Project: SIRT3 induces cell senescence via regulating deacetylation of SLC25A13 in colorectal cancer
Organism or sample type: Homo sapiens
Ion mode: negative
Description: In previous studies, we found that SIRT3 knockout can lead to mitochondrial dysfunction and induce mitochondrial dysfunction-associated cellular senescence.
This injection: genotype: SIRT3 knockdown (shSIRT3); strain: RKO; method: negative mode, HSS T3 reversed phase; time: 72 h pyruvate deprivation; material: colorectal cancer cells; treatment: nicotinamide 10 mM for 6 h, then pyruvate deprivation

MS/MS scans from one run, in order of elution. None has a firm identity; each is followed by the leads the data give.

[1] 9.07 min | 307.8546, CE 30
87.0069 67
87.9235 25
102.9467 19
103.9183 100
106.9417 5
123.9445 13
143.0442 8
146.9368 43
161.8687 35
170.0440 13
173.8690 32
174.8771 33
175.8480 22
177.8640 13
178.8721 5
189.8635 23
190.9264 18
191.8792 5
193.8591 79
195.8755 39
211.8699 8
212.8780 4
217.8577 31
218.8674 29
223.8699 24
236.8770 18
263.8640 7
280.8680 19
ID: Likely inorganic or metal-containing ion.

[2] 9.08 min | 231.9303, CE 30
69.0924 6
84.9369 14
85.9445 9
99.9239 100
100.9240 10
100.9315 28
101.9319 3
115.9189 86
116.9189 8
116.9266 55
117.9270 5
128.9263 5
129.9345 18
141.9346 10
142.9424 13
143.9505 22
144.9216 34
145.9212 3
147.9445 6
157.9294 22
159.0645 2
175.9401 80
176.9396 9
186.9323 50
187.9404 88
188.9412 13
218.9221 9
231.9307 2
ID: Likely inorganic or metal-containing ion.

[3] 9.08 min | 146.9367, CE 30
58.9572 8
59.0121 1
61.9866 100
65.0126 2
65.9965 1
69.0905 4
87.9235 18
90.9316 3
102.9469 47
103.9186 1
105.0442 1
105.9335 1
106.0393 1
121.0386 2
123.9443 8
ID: Likely inorganic or metal-containing ion. The spectrum may be mixed.

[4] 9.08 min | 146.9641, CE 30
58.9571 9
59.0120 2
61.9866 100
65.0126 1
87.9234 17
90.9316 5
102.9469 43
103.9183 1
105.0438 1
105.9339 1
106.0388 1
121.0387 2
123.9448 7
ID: Likely inorganic or metal-containing ion. The spectrum may be mixed.

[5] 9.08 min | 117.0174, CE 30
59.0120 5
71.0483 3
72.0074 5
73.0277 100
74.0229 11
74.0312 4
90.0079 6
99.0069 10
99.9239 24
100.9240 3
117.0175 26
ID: Likely inorganic or metal-containing ion. This scan alone may not settle the call.

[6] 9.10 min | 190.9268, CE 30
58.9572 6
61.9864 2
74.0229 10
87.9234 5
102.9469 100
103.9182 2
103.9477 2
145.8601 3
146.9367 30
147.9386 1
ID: Likely inorganic or metal-containing ion.

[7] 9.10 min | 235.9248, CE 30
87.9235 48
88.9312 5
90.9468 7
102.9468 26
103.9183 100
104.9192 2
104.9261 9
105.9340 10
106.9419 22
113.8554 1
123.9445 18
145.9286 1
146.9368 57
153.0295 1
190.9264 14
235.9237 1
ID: Likely inorganic or metal-containing ion.

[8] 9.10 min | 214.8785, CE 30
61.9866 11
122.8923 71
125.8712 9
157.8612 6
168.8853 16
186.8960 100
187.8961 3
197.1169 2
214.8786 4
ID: Likely inorganic or metal-containing ion.

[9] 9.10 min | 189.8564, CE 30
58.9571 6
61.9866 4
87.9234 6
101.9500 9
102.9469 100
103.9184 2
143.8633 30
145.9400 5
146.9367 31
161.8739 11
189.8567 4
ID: Likely inorganic or metal-containing ion.

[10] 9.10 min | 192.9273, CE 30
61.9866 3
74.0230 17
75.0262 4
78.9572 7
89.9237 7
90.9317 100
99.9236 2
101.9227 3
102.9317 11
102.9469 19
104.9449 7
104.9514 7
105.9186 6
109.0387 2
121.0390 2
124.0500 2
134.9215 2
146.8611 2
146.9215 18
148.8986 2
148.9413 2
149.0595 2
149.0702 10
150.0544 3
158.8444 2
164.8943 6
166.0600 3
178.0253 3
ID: Likely inorganic or metal-containing ion.

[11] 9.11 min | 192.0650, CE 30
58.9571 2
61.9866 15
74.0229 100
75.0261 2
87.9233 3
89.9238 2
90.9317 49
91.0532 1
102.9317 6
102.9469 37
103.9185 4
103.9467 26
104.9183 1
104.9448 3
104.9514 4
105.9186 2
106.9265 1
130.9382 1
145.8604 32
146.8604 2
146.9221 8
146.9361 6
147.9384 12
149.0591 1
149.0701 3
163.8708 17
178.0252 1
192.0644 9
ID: Ion formula probably C10H10NO3-. This scan alone may not settle the call. Much of the strong signal is not assigned to this ion.

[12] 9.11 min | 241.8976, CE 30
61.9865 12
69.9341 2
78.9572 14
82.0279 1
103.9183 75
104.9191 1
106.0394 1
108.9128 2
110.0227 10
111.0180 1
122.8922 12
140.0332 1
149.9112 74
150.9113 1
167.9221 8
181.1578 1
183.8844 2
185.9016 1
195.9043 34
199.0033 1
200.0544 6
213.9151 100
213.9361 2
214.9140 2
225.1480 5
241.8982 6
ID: Likely inorganic or metal-containing ion.

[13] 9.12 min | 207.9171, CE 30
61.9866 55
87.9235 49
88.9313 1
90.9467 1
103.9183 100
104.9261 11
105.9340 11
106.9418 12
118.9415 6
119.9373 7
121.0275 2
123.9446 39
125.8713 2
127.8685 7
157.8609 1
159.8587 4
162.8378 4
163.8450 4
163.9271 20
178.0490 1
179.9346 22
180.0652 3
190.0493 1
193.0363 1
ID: Likely inorganic or metal-containing ion. The spectrum may be mixed.

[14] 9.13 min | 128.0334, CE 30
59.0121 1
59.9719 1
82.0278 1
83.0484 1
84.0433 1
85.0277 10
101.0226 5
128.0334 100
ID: Precursor loses HCN to 101.0226, HNCO to 85.0277, CH2O2 to 82.0278. No confident formula. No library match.

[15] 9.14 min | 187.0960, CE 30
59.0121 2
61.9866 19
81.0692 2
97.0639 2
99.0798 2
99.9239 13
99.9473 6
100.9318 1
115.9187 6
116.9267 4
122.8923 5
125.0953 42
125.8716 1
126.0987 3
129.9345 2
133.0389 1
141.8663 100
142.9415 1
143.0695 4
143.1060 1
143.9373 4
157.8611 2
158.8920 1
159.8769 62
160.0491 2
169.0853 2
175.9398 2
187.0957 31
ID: Ion formula probably C9H15O4-. Much of the strong signal is not assigned to this ion. The spectrum may be mixed.

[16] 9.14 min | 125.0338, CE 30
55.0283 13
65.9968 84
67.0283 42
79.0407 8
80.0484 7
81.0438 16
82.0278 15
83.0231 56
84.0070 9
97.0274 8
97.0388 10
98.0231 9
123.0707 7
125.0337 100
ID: Precursor loses CO to 97.0388, C2H2O to 83.0231, HNCO to 82.0278, CO2 to 81.0438. No confident formula. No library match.

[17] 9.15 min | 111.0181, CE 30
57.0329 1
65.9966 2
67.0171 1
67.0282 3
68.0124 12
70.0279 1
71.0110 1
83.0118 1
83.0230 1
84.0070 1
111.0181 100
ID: Precursor loses HNCO to 68.0124, CO2 to 67.0282, CH3NO to 65.9966. No confident formula. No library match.

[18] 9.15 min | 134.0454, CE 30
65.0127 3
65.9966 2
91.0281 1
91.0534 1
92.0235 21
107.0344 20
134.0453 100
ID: Composition C4H8NO4-; not identified further. Possibly formed in the source.

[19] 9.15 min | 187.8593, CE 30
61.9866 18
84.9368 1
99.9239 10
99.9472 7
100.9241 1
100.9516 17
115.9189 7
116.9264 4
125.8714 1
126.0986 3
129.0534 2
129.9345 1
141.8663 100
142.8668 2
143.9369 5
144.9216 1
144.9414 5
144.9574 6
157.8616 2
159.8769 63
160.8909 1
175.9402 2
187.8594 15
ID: Likely inorganic or metal-containing ion.
